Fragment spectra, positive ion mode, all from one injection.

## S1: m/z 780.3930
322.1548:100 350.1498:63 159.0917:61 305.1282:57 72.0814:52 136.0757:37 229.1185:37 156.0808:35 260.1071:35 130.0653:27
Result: Small ions: 159.0917 C10H11N2+, 156.0808 C11H10N+, 136.0757 C8H10NO+, 130.0653 C9H8N+, 72.0814 C4H10N+. RT 371 s.

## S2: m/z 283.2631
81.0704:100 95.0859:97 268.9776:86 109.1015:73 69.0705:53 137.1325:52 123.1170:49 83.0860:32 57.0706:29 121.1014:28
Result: C18H35O2+; most likely C18H34O2 as [M+H]+. No structure assigned. Estimated probability 0.80. RT 376 s.

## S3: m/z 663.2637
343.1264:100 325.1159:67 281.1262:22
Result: Best ion formula, uncertain: C32H40N4NaO10+. Estimated probability 0.55. RT 378 s.

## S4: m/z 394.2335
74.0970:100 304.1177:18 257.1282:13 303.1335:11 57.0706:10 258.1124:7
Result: Small ions: 74.0970 C4H12N+. Candidate ion formulas, none certain: C20H32N3O5+ (score 0.08, explains 34%). RT 381 s.

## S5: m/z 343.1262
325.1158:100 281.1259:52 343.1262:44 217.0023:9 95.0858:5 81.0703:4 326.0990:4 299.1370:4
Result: Precursor loses H2O to 325.1158. Best ion formula, uncertain: C16H20N2NaO5+. Another ion of the same compound would help confirm this. Estimated probability 0.83. RT 381 s.

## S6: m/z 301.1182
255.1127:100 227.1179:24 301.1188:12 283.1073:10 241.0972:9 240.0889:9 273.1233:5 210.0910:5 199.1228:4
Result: Precursor loses CH2O2 to 255.1127, C2H2O3 to 227.1179. C16H17N2O4+; most likely C16H16N2O4 as [M+H]+. No structure assigned. Estimated probability 0.83. RT 388 s.
Possible structures for C16H16N2O4 [M+H]+ (probability): C=CC1=C(C)C(=CC2=C(C)C(=CCC(=O)O)C(=O)N2)NC1=O (in silico) 0.05 | C=CC1=C(C)C(=O)NC1=CC1=C(C)C(=CCC(=O)O)C(=O)N1 (in silico) 0.05 | something else 0.90

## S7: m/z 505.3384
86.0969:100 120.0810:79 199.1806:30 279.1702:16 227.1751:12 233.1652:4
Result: Tentatively CC(C)CC(N)C(=O)NC(CC(C)C)C(=O)NC(CC(C)C)C(=O)NC(Cc1ccccc1)C(=O)O or a related isomer (C27H44N4O5, [M+H]+). Likely class: Polypeptides. Estimated probability 0.52. RT 388 s.
Possible structures for C27H44N4O5 [M+H]+ (probability): CC(C)CC(N)C(=O)NC(CC(C)C)C(=O)NC(CC(C)C)C(=O)NC(Cc1ccccc1)C(=O)O 0.16 | CCC(C)C(N)C(=O)NC(C(=O)NC(C(=O)NC(Cc1ccccc1)C(=O)O)C(C)CC)C(C)CC 0.06 | something else 0.78

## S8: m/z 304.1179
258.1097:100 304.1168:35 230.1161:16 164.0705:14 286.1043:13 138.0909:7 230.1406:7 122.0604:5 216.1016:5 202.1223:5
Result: C16H18NO5+; most likely C16H17NO5 as [M+H]+. No structure assigned. RT 389 s.

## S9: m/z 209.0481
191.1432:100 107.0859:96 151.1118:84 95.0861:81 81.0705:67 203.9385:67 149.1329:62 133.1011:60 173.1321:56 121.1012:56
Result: Likely inorganic or metal-containing ion. This scan alone may not settle the call. Estimated probability 0.78. RT 394 s.

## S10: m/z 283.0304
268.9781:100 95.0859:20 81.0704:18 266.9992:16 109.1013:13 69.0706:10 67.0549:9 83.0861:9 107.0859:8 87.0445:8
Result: Likely inorganic or metal-containing ion. This scan alone may not settle the call. Estimated probability 0.78. RT 394 s.

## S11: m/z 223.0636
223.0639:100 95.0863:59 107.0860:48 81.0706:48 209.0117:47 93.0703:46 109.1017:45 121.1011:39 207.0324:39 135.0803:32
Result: Small ions: 107.0860 C8H11+, 93.0703 C7H9+. RT 395 s.

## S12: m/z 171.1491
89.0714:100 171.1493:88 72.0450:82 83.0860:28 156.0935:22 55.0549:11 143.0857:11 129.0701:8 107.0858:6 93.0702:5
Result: C9H19N2O+; most likely C9H18N2O as [M+H]+. No structure assigned. Estimated probability 0.89. RT 403 s.
Possible structures for C9H18N2O [M+H]+ (probability): 3-Cyclohexyl-1,1-dimethylurea, CN(C)C(=O)NC1CCCCC1 0.48 | something else 0.52

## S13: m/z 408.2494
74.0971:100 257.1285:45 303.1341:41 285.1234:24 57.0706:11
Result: Best ion formula, uncertain: C21H34N3O5+. Another ion of the same compound would help confirm this. Estimated probability 0.64. RT 410 s.

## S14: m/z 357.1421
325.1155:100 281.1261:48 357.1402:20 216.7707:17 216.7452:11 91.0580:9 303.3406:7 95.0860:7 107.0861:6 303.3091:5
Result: Best ion formula, uncertain: C17H22N2NaO5+. Another ion of the same compound would help confirm this. RT 411 s.

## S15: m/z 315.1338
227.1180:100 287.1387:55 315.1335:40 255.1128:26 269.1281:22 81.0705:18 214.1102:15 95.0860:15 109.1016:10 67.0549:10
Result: Precursor loses CO to 287.1387, CH2O2 to 269.1281, C2H4O2 to 255.1128. C17H19N2O4+; most likely C17H18N2O4 as [M+H]+. No structure assigned. This scan alone may not settle the call. Estimated probability 0.89. RT 417 s.
Possible structures for C17H18N2O4 [M+H]+ (probability): C=CC1=C(C)C(=O)NC1=Cc1[nH]c(C=O)c(CCC(=O)O)c1C 0.16 | C=CC1=C(C)C(=Cc2[nH]c(C=O)c(CCC(=O)O)c2C)NC1=O 0.08 | something else 0.76

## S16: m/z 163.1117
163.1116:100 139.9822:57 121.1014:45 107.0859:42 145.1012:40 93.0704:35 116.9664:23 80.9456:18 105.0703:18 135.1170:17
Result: Precursor loses H2O to 145.1012, CO to 135.1170, C2H2O to 121.1014. Ion formula C11H15O+; adduct and structure open. Estimated probability 1.00. RT 423 s.

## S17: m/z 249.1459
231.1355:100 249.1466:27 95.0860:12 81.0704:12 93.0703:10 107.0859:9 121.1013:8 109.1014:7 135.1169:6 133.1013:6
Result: Precursor loses H2O to 231.1355. Small ions: 135.1169 C10H15+, 121.1013 C9H13+, 109.1014 C8H13+, 107.0859 C8H11+, 95.0860 C7H11+, 93.0703 C7H9+, 81.0704 C6H9+. Candidate ion formulas, none certain: C13H22NaO3+ (score 0.28, explains 97%). RT 430 s.

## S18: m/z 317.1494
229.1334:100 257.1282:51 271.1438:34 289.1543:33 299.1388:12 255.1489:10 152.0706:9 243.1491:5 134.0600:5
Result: Precursor loses H2O to 299.1388, CO to 289.1543, CH2O2 to 271.1438, C2H4O2 to 257.1282. C17H21N2O4+; most likely C17H20N2O4 as [M+H]+. No structure assigned. Likely class: Tetrapyrroles and derivatives. Estimated probability 0.86. RT 430 s.
Possible structures for C17H20N2O4 [M+H]+ (probability): CCC1=C(C)C(=O)NC1=Cc1[nH]c(C=O)c(CCC(=O)O)c1C (in silico) 0.11 | CCC1=C(C)C(=Cc2[nH]c(C=O)c(CCC(=O)O)c2C)NC1=O (in silico) 0.05 | something else 0.84

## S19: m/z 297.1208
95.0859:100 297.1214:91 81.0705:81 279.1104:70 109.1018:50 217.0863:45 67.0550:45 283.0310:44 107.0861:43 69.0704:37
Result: Precursor loses H2O to 279.1104. Small ions: 109.1018 C8H13+, 107.0861 C8H11+, 95.0859 C7H11+, 81.0705 C6H9+, 69.0704 C5H9+. Candidate ion formulas, none certain: C15H18N2NaO3+ (score 0.14, explains 82%). RT 437 s.

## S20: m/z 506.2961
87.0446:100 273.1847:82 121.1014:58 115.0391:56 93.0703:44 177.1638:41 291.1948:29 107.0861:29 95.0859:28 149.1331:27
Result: Best ion formula, uncertain: C24H44NO10+. The call may need more than this one scan. Estimated probability 0.67. RT 444 s.

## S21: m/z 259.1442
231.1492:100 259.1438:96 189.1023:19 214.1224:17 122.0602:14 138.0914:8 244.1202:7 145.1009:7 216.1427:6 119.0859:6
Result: Precursor loses CO to 231.1492, CH3NO to 214.1224. C15H19N2O2+; most likely C15H18N2O2 as [M+H]+. No structure assigned. Estimated probability 0.85. RT 448 s.

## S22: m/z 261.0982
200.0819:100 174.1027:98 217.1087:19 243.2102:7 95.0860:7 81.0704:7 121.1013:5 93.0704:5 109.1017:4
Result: Precursor loses CO2 to 217.1087. C12H13N4O3+; most likely C12H12N4O3 as [M+H]+. No structure assigned. Estimated probability 0.75. RT 452 s.

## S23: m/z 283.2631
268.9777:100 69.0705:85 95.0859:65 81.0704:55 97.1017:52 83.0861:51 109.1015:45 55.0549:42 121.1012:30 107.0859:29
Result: Ion formula C18H35O2+; adduct and structure open. Estimated probability 1.00. RT 452 s.

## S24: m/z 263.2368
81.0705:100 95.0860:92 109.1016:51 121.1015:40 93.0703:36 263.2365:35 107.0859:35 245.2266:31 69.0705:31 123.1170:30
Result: Precursor loses H2O to 245.2266. Ion formula C18H31O+; adduct and structure open. Likely class: Fatty Acyls. Estimated probability 1.00. RT 458 s.

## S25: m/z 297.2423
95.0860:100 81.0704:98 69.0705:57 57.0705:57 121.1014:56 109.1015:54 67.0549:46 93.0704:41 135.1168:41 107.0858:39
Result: A weak lead: FA 18:1;O2, C18H34O4, [M+H-H2O]+. Estimated probability 0.54. RT 460 s.

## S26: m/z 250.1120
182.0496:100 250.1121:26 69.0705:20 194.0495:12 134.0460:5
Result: Precursor loses C4H8 to 194.0495, C5H8 to 182.0496. [M+H]+ of C11H15N5S; best candidate, uncertain: N-(3-methylbut-2-enyl)-2-methylsulfanyl-7H-purin-6-amine, CSc1nc(NCC=C(C)C)c2[nH]cnc2n1. Estimated probability 0.61. RT 480 s.
Possible structures for C11H15N5S [M+H]+ (probability): N-(3-methylbut-2-enyl)-2-methylsulfanyl-7H-purin-6-amine, CSc1nc(NCC=C(C)C)c2[nH]cnc2n1 0.61 | something else 0.39

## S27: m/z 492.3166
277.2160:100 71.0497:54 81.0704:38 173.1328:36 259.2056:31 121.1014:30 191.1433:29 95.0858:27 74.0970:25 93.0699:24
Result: Best ion formula, uncertain: C24H46NO9+. Another ion of the same compound would help confirm this. Estimated probability 0.81. RT 496 s.

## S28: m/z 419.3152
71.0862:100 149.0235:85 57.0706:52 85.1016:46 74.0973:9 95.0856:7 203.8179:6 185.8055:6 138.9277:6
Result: Small ions: 149.0235 C8H5O3+, 95.0856 C7H11+, 85.1016 C6H13+, 71.0862 C5H11+. RT 502 s.

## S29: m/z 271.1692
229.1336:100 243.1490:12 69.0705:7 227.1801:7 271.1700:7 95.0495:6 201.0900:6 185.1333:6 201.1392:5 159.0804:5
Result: Best ion formula, uncertain: C18H23O2+. Much of the strong signal is not assigned to this ion. RT 504 s.

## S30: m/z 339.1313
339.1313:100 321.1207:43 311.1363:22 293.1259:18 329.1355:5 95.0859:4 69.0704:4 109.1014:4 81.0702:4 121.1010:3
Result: Precursor loses H2O to 321.1207, CO to 311.1363, CH2O2 to 293.1259. Ion formula C17H20N2NaO4+; adduct and structure open. Another ion of the same compound would help confirm this. RT 506 s.

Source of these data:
Source: Chlorogloeopsis fritschii PCC 6912
Acquired on: Q Exactive HF
Study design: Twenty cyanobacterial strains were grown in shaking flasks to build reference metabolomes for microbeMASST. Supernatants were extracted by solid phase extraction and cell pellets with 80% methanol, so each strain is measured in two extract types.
Material: culture supernatant
Setting: shaking flask culture
Extract: solid phase extraction
Title: Non-targeted metabolomics with extracts of 20 cyanobacterial strains - contribution to microbeMASST
Keywords: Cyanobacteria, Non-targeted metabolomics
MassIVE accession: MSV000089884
